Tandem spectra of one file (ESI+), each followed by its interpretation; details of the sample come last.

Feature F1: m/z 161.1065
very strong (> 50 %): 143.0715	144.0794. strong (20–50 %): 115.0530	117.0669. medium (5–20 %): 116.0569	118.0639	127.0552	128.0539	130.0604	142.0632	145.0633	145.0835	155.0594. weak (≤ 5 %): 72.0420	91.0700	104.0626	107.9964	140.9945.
[M+H]+ of C10H12N2, probably Tryptamine, NCCc1c[nH]c2ccccc12. Elutes at 1.3 min.
Fragment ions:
- 144.0794 C10H10N+
- 143.0715 C10H9N+•
- 118.0639 C8H8N+
- 115.0530 C9H7+
Structure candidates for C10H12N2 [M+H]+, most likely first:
- Tryptamine, NCCc1c[nH]c2ccccc12 (0.80)
- something else (0.20)

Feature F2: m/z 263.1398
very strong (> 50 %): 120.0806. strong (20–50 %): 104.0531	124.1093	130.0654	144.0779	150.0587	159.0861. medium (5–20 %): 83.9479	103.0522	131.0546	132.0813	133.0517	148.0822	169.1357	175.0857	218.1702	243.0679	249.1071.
Ion formula probably C14H19N2O3+. A better scan would help confirm this. Much of the strong signal is not assigned to this ion. Elutes at 1.4 min.

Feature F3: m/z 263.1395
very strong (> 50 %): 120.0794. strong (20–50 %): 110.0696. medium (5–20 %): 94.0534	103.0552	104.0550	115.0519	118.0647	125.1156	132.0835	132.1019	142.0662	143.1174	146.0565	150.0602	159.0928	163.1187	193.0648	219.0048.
Likely formula C14H18N2O3 ([M+H]+, ion C14H19N2O3+). A better scan would help confirm this. Elutes at 1.4 min.
Fragment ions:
- 143.1174 C7H15N2O+
- 132.1019 C6H14NO2+
- 120.0794 C8H10N+
- 118.0647 C8H8N+

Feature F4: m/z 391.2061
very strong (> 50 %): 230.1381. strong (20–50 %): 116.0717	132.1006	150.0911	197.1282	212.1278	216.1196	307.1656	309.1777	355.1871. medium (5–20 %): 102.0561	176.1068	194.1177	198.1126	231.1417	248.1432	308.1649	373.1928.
Likely formula C17H30N2O8 ([M+H]+, ion C17H31N2O8+). Likely class: Carboxylic acids and derivatives. Elutes at 1.5 min.
Fragment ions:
- 373.1928 C17H29N2O7+
- 309.1777 C16H25N2O4+
- 230.1381 C11H20NO4+
- 212.1278 C11H18NO3+
- 198.1126 C10H16NO3+
- 197.1282 C10H17N2O2+
- 194.1177 C11H16NO2+
- 176.1068 C11H14NO+
- 150.0911 C9H12NO+
- 132.1006 C6H14NO2+
Structure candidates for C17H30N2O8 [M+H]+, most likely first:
- CC(C)CC(NCC(=O)C(O)C(O)C(O)CO)C(=O)N1CCCC1C(=O)O (in silico) (0.12)
- CCC(C)C(NCC(=O)C(O)C(O)C(O)CO)C(=O)N1CCCC1C(=O)O (in silico) (0.04)
- something else (0.84)

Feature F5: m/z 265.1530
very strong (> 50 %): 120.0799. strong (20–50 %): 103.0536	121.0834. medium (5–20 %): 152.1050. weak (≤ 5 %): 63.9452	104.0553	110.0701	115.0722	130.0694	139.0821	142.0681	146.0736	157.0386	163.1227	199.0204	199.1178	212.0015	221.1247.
Likely formula C14H20N2O3 ([M+H]+, ion C14H21N2O3+). A better scan would help confirm this. Elutes at 1.5 min.
Fragment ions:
- 120.0799 C8H10N+
- 103.0536 C8H7+

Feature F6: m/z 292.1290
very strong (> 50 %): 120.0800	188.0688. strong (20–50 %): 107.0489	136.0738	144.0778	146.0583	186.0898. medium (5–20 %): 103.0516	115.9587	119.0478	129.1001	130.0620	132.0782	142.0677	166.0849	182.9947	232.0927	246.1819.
Ion formula probably C14H18N3O4+. Elutes at 1.7 min.
Fragment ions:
- 188.0688 C11H10NO2+
- 186.0898 C12H12NO+
- 166.0849 C9H12NO2+
- 146.0583 C9H8NO+
- 120.0800 C8H10N+
- 119.0478 C8H7O+
- 107.0489 C7H7O+
Structure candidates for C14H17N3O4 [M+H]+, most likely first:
- NC(CO)C(=O)NC(Cc1c[nH]c2ccccc12)C(=O)O (0.20)
- something else (0.80)

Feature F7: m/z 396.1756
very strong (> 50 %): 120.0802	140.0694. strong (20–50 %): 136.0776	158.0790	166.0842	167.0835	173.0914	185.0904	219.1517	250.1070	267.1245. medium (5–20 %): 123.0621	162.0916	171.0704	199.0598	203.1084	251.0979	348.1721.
Ion formula probably C18H26N3O7+. This spectrum alone may not be enough to confirm it. Elutes at 1.9 min.
Fragment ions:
- 267.1245 C17H17NO2+•
- 250.1070 C13H16NO4+
- 199.0598 C9H11O5+
- 185.0904 C8H13N2O3+
- 173.0914 C7H13N2O3+
- 167.0835 C13H11+
- 140.0694 C7H10NO2+
- 120.0802 C8H10N+

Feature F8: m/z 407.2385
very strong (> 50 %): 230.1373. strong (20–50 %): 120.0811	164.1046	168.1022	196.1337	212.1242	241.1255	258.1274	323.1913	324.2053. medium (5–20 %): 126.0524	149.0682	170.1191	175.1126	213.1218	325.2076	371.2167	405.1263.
Ion formula probably C18H35N2O8+. A better scan would help confirm this. Elutes at 1.9 min.

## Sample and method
The study covers: Homo sapiens, Rattus norvegicus
Acquired on: maXis
Preparation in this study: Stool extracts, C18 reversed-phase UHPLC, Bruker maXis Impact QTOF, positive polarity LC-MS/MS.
Run details: material: stool; method: C18 RP-UHPLC, positive mode, Bruker maXis Impact
Title: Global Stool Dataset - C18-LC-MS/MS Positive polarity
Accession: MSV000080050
